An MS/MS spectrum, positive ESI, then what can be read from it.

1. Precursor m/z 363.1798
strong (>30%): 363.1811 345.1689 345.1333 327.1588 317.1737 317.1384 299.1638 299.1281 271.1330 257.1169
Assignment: Likely formula C20H26O6 ([M+H]+, ion C20H27O6+). It comes off at 14.3 min.
Fragment ions: 257.1169 C16H17O3+; 271.1330 C17H19O3+ (C3H8O3 lost); 299.1281 C18H19O4+ (C2H8O2 lost); 299.1638 C19H23O3+ (CH2O2 + H2O lost); 317.1384 C18H21O5+ (C2H6O lost); 327.1588 C20H23O4+ (2 H2O lost); 345.1689 C20H25O5+ (H2O lost); 363.1811 C20H27O6+ (precursor)

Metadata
Source given for the study: environmental samples
Study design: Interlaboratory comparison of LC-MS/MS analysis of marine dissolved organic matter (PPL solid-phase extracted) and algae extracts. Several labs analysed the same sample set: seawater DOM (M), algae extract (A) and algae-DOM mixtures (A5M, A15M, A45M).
This injection: extract: PPL solid-phase extraction; material: marine dissolved organic matter, PPL extract; method: laboratory 24
Title: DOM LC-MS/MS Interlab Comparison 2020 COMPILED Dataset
